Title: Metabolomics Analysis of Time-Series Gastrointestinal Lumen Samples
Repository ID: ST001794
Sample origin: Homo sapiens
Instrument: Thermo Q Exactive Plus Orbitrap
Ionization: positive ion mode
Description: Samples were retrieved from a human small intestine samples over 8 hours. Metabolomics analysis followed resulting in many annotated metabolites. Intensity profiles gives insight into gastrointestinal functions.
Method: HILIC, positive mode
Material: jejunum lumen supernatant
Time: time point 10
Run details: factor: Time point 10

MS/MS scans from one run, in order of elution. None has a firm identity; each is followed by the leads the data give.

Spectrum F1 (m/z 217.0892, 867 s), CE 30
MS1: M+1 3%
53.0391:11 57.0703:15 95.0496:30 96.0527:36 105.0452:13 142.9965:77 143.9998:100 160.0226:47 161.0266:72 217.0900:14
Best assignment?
Probably not a sample metabolite as such: magnesium adduct ion, MgC4H16N3O4Na+.

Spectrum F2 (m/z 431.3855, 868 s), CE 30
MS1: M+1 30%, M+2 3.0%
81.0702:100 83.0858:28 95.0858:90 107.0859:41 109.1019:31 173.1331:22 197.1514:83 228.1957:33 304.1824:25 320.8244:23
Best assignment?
Fragments with one fitting formula: 173.1331 C13H17+, 109.1019 C8H13+, 107.0859 C8H11+, 95.0858 C7H11+, 83.0858 C6H11+, 81.0702 C6H9+.

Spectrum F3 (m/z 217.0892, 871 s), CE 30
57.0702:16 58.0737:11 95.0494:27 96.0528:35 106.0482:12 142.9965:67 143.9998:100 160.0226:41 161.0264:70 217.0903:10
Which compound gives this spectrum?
Probably not a sample metabolite as such: magnesium adduct ion, MgC4H16N3O4Na+.

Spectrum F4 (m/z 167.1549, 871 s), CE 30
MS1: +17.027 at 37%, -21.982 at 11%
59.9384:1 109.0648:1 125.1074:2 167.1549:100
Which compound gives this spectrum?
Best ion formula, uncertain: C10H19N2+.

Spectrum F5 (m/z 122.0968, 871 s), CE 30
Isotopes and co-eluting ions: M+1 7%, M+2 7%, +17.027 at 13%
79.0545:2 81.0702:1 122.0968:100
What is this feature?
Ion formula C8H12N+; adduct and structure open. This scan alone may not settle the call.
Peaks: m/z 79.0545 C6H7+; m/z 81.0702 C6H9+; m/z 122.0968 precursor

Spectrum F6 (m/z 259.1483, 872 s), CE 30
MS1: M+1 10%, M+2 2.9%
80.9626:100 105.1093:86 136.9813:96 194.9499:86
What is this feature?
Likely inorganic or metal-containing ion. This scan alone may not settle the call.

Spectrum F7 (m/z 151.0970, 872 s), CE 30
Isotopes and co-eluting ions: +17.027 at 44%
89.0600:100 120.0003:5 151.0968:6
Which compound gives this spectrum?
Likely formula C6H14O4 ([M+H]+, ion C6H15O4+). This scan alone may not settle the call.
Peaks: m/z 89.0600 C4H9O2+; m/z 151.0968 precursor
Possible structures for C6H14O4 [M+H]+ (probability): Triethylene glycol, OCCOCCOCCO: 37%; not listed: 63%

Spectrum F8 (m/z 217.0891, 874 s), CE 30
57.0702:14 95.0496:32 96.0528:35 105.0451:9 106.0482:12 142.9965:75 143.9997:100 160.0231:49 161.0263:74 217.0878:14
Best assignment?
Probably not a sample metabolite as such: magnesium adduct ion, MgC4H16N3O4Na+.

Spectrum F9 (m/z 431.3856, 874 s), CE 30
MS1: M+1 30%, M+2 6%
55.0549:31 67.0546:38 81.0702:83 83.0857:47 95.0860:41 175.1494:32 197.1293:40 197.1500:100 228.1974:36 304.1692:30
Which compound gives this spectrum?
Fragments with one fitting formula: 95.0860 C7H11+, 83.0857 C6H11+, 81.0702 C6H9+, 67.0546 C5H7+, 55.0549 C4H7+.

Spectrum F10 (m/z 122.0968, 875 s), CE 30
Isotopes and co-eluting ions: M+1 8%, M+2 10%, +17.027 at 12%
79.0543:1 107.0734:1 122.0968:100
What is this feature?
Likely formula C8H11N ([M+H]+, ion C8H12N+). This scan alone may not settle the call.
Peaks: m/z 79.0543 C6H7+; m/z 107.0734 C7H9N+•; m/z 122.0968 precursor
Possible structures for C8H11N [M+H]+ (probability): 2,4,6-Trimethylpyridine, Cc1cc(C)nc(C)c1: 37%; 2,6-Xylidine, Cc1cccc(C)c1N: 4%; not listed: 59%

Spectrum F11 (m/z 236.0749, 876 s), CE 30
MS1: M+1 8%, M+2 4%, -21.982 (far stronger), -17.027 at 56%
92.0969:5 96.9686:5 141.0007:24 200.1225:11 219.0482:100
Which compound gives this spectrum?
Best ion formula, uncertain: C12H14NO2S+.
Peaks: m/z 141.0007 C6H5O2S+; m/z 219.0482 C12H11O2S+

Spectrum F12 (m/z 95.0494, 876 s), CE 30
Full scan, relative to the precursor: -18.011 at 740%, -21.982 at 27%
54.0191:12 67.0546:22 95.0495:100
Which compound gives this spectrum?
Ion formula C6H7O+; adduct and structure open. This scan alone may not settle the call.
Peaks: m/z 67.0546 C5H7+; m/z 95.0495 precursor

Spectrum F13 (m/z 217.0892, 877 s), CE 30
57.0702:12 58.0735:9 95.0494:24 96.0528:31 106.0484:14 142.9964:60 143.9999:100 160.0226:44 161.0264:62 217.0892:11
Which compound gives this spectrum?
Probably not a sample metabolite as such: magnesium adduct ion, MgC4H16N3O4Na+.

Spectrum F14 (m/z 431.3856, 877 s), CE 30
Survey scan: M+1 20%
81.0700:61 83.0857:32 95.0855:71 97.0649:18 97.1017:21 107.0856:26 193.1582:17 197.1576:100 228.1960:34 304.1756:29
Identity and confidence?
Fragments with one fitting formula: 107.0856 C8H11+, 97.1017 C7H13+, 97.0649 C6H9O+, 95.0855 C7H11+, 83.0857 C6H11+, 81.0700 C6H9+.

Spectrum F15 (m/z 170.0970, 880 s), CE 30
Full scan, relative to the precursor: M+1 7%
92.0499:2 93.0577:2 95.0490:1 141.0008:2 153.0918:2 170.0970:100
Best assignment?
Ion formula C12H12N+; adduct and structure open.

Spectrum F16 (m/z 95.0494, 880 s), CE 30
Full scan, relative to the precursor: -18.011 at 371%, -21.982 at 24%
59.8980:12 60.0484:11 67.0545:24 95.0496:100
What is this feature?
Best ion formula, uncertain: C6H7O+.
Peaks: m/z 67.0545 C5H7+; m/z 95.0496 precursor

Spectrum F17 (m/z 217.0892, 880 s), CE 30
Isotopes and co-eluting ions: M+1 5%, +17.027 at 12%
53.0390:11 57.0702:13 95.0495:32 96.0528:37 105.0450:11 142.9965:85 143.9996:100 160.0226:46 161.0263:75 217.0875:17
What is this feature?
Probably not a sample metabolite as such: magnesium adduct ion, MgC4H16N3O4Na+.

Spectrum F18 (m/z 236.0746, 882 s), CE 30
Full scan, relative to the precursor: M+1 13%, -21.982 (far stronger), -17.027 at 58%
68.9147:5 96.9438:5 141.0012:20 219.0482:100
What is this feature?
Best ion formula, uncertain: C12H14NO2S+.
Peaks: m/z 141.0012 C6H5O2S+; m/z 219.0482 C12H11O2S+

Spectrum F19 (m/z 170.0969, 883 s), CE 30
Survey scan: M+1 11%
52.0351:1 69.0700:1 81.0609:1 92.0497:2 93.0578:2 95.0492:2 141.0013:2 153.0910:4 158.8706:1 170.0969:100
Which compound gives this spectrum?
Ion formula C12H12N+; adduct and structure open.

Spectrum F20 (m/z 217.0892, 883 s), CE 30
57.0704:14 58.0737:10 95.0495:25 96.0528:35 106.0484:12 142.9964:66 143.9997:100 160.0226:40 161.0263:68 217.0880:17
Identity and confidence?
Probably not a sample metabolite as such: magnesium adduct ion, MgC4H16N3O4Na+.

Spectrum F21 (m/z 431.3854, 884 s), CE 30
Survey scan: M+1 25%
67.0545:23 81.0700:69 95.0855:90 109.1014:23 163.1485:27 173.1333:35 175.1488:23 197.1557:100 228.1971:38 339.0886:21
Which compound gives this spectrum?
Fragments with one fitting formula: 173.1333 C13H17+, 163.1485 C12H19+, 109.1014 C8H13+, 95.0855 C7H11+, 81.0700 C6H9+, 67.0545 C5H7+.

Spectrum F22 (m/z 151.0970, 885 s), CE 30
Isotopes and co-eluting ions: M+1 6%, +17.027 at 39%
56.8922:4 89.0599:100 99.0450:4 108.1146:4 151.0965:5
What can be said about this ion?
Likely formula C6H14O4 ([M+H]+, ion C6H15O4+).
Peaks: m/z 89.0599 C4H9O2+; m/z 151.0965 precursor
Possible structures for C6H14O4 [M+H]+ (probability): Triethylene glycol, OCCOCCOCCO: 41%; not listed: 59%

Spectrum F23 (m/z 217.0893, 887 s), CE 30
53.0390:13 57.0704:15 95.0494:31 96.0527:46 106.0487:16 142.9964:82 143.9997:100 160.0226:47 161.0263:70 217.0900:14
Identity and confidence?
Probably not a sample metabolite as such: magnesium adduct ion, MgC4H16N3O4Na+.

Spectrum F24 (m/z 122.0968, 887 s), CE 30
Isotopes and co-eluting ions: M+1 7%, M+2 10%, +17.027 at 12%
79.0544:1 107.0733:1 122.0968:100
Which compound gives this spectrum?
Likely formula C8H11N ([M+H]+, ion C8H12N+). This scan alone may not settle the call.
Peaks: m/z 79.0544 C6H7+; m/z 107.0733 C7H9N+•; m/z 122.0968 precursor
Possible structures for C8H11N [M+H]+ (probability): 2,4,6-Trimethylpyridine, Cc1cc(C)nc(C)c1: 29%; 2,5-Xylidine, Cc1ccc(C)c(N)c1: 10%; 2,4-Dimethylaniline, Cc1ccc(N)c(C)c1: 8%; not listed: 53%

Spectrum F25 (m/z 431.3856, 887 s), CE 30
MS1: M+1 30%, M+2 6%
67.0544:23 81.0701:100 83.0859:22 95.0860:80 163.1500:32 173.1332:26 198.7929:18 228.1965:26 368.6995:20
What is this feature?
Fragments with one fitting formula: 173.1332 C13H17+, 95.0860 C7H11+, 83.0859 C6H11+, 81.0701 C6H9+, 67.0544 C5H7+.

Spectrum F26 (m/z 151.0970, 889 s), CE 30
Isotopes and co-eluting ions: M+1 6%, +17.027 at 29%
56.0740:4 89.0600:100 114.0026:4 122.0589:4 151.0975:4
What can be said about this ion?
Likely formula C6H14O4 ([M+H]+, ion C6H15O4+).
Peaks: m/z 89.0600 C4H9O2+; m/z 151.0975 precursor
Possible structures for C6H14O4 [M+H]+ (probability): Triethylene glycol, OCCOCCOCCO: 41%; not listed: 59%

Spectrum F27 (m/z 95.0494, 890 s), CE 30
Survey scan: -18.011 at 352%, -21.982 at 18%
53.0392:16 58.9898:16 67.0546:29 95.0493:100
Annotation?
Likely formula C6H6O ([M+H]+, ion C6H7O+).
Peaks: m/z 53.0392 C4H5+; m/z 67.0546 C5H7+; m/z 95.0493 precursor
Possible structures (probability): Phenol, Oc1ccccc1 as [M+H]+: 13%; bicyclo[2.2.0]hex-5-en-2-one, O=C1CC2C=CC12 as [M+H]+: 9%; hex-3-en-5-yn-2-one, C#CC=CC(C)=O as [M+H]+: 7%; 2-methylpyrylium, Cc1cccc[o+]1 as [M]+: 3%; not listed: 68%

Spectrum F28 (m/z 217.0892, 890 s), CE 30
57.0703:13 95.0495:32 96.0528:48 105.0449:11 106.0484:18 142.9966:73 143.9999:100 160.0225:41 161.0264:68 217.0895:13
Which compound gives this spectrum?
Probably not a sample metabolite as such: magnesium adduct ion, MgC4H16N3O4Na+.

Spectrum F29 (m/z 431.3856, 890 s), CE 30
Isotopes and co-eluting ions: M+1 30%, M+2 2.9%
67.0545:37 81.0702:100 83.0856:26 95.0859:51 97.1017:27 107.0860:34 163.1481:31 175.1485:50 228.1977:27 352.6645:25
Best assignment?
Fragments with one fitting formula: 163.1481 C12H19+, 107.0860 C8H11+, 97.1017 C7H13+, 95.0859 C7H11+, 83.0856 C6H11+, 81.0702 C6H9+, 67.0545 C5H7+.

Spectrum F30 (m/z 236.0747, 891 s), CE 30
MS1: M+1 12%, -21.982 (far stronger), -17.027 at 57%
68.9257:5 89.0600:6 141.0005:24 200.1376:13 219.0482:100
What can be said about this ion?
Best ion formula, uncertain: C12H14NO2S+.
Peaks: m/z 141.0005 C6H5O2S+; m/z 219.0482 C12H11O2S+
